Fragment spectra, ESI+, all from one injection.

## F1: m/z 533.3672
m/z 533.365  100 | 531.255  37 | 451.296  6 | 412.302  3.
Best ion formula, uncertain: C26H54NaO9+. Another ion of the same compound would help confirm this. tR 450 s.

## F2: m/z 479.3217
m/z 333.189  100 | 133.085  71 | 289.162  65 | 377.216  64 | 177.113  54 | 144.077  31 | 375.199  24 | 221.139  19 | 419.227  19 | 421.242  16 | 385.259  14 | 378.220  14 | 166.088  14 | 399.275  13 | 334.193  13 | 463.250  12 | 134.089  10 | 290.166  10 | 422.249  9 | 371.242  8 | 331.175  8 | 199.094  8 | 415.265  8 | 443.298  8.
Best ion formula, uncertain: C24H47O9+. Another ion of the same compound would help confirm this. Confidence 0.65. tR 492 s.
Peak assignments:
- 199.094: C10H15O4+
- 221.139: C10H21O5+
- 289.162: C14H25O6+
- 333.189: C16H29O7+
- 377.216: C18H33O8+
- 385.259: C21H37O6+
- 399.275: C22H39O6+
- 415.265: C22H39O7+
- 421.242: C20H37O9+
- 443.298: C24H43O7+

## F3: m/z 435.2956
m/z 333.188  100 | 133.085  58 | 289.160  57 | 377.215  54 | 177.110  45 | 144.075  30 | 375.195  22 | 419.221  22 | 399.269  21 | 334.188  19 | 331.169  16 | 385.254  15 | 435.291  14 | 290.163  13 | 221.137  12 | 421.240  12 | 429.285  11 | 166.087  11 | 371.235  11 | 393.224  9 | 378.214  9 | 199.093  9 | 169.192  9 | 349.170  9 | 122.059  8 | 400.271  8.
[M+H]+ of C22H42O8; a weak lead is CCCCCCCCCCCC(=O)OCCOCCOCCOCCOCC(=O)O or something close to it. Another ion of the same compound would help confirm this. Confidence 0.55. tR 495 s.
Peak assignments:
- 221.137: C10H21O5+
- 333.188: C16H29O7+
- 377.215: C18H33O8+
- 385.254: C21H37O6+
- 399.269: C22H39O6+
- 435.291: C22H43O8+ (precursor)

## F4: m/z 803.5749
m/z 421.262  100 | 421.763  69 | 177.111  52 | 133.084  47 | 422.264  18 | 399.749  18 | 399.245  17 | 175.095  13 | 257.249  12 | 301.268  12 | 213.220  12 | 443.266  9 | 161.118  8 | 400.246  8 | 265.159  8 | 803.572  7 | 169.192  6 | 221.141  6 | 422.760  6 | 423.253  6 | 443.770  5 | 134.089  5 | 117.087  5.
Best ion formula, uncertain: C40H83O15+. Another ion of the same compound would help confirm this. Confidence 0.63. tR 497 s.
Peak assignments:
- 161.118: C8H17O3+
- 175.095: C8H15O4+
- 213.220: C14H29O+
- 257.249: C16H33O2+
- 265.159: C19H21O+
- 421.262: C24H37O6+
- 423.253: C27H35O4+
- 803.572: C40H83O15+ (precursor)

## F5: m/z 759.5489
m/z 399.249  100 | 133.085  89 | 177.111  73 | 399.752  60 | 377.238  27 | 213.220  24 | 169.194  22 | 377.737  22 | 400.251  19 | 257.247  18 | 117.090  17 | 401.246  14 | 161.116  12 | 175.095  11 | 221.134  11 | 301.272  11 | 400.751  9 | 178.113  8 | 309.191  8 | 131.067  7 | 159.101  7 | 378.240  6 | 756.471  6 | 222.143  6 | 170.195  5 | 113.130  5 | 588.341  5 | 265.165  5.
Best ion formula, uncertain: C38H79O14+. Another ion of the same compound would help confirm this. Confidence 0.71. tR 498 s.
Peak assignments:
- 117.090: C6H13O2+
- 159.101: C8H15O3+
- 161.116: C8H17O3+
- 169.194: C12H25+
- 175.095: C8H15O4+
- 213.220: C14H29O+
- 221.134: C17H17+
- 257.247: C16H33O2+
- 265.165: C12H25O6+
- 301.272: C18H37O3+
- 309.191: C14H29O7+
- 399.249: C25H35O4+
- 401.246: C28H33O2+

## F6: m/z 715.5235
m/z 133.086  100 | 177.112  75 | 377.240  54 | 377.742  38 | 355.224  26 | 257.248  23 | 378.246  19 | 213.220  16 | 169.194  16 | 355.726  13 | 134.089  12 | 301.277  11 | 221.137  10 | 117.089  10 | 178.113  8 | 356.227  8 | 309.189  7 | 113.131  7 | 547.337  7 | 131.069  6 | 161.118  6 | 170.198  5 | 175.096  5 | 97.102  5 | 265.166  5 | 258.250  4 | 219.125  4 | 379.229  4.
C36H75O13+; most likely C36H74O13 as [M+H]+. No structure assigned. Likely class: Organooxygen compounds. Confidence 0.87. tR 499 s.
Peak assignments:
- 97.102: C7H13+
- 113.131: C8H17+
- 131.069: C6H11O3+
- 161.118: C8H17O3+
- 169.194: C12H25+
- 175.096: C8H15O4+
- 213.220: C14H29O+
- 219.125: C10H19O5+
- 221.137: C10H21O5+
- 257.248: C16H33O2+
- 265.166: C12H25O6+
- 309.189: C14H29O7+
- 355.224: C23H31O3+
- 547.337: C24H51O13+
Chance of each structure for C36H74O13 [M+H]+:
- 45% CCCCCCCCCCCCOCCOCCOCCOCCOCCOCCOCCOCCOCCOCCOCCOCCO
- 55% other

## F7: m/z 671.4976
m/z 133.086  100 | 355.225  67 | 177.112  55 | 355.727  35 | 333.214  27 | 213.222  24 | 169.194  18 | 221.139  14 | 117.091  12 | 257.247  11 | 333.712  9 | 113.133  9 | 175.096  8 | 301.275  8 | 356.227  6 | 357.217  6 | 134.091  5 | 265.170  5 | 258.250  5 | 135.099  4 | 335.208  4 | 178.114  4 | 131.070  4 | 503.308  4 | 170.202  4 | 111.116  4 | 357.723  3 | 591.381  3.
Best ion formula, uncertain: C34H71O12+. Another ion of the same compound would help confirm this. Confidence 0.64. tR 501 s.
Peak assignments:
- 113.133: C8H17+
- 117.091: C6H13O2+
- 169.194: C12H25+
- 175.096: C8H15O4+
- 213.222: C14H29O+
- 221.139: C10H21O5+
- 257.247: C16H33O2+
- 301.275: C18H37O3+
- 335.208: C16H31O7+
- 355.225: C23H31O3+

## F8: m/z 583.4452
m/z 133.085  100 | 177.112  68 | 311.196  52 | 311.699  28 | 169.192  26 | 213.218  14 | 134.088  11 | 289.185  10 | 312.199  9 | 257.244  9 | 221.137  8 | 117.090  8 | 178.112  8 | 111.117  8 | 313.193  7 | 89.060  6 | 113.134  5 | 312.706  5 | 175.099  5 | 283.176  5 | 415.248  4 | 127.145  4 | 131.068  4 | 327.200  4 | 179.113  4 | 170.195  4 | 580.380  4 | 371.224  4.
Best ion formula, uncertain: C30H63O10+. Another ion of the same compound would help confirm this. Confidence 0.67. tR 503 s.
Peak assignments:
- 89.060: C4H9O2+
- 111.117: C8H15+
- 113.134: C8H17+
- 117.090: C6H13O2+
- 221.137: C10H21O5+
- 283.176: C12H27O7+
- 327.200: C14H31O8+

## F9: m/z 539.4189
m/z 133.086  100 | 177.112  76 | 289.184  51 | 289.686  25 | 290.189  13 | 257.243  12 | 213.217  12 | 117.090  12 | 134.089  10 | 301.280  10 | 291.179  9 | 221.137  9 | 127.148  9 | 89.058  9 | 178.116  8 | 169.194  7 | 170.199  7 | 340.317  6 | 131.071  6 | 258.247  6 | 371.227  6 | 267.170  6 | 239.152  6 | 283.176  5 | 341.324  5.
[M+H]+ of C28H58O9; a weak lead is Octaethylene glycol monododecyl ether, CCCCCCCCCCCCOCCOCCOCCOCCOCCOCCOCCOCCO or something close to it. This scan alone may not settle the call. Confidence 0.54. tR 505 s.
Peak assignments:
- 117.090: C6H13O2+
- 127.148: C9H19+
- 131.071: C6H11O3+
- 169.194: C12H25+
- 221.137: C10H21O5+
- 283.176: C12H27O7+
- 291.179: C14H27O6+
- 371.227: C16H35O9+
Chance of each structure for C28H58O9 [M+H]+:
- 54% Octaethylene glycol monododecyl ether, CCCCCCCCCCCCOCCOCCOCCOCCOCCOCCOCCOCCO
- 46% other

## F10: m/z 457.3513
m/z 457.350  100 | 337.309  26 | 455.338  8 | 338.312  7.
Best ion formula, uncertain: C26H49O6+. Confidence 0.57. tR 531 s.
Peak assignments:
- 337.309: C22H41O2+
- 457.350: C26H49O6+ (precursor)

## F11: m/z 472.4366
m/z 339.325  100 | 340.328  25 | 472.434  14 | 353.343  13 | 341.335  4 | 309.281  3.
Tentative formulas, best first: C28H58NO4+, score 0.53. Under C28H58NO4+: assigned ions: 353.343 C23H45O2+, 339.325 C22H43O2+. tR 604 s.

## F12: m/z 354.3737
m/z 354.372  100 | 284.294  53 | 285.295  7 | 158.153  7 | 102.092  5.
C23H48NO+; most likely C23H47NO as [M+H]+. No structure assigned. Likely class: Fatty Acyls. Confidence 1.00. tR 688 s.
Peak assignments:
- 102.092: C5H12NO+
- 158.153: C9H20NO+
- 284.294: C18H38NO+
- 354.372: C23H48NO+ (precursor)
Chance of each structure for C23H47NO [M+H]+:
- 30% amylamine-C18:0, CCCCCCCCCCCCCCCCCC(=O)NCCCCC
- 14% N-(3-methylbutyl)octadecanamide, CCCCCCCCCCCCCCCCCC(=O)NCCC(C)C
- 5% CCCCCNC(=O)CCCCCCCCCCCCCCC(C)C (in silico)
- 4% CCCCCCCCCCCCCCCCCC(=O)NCC(C)CC (in silico)
- 47% other

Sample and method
Organism listed for the study: Homo sapiens
MS platform: maXis
This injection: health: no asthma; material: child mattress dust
Study: Mattress Dust
Repository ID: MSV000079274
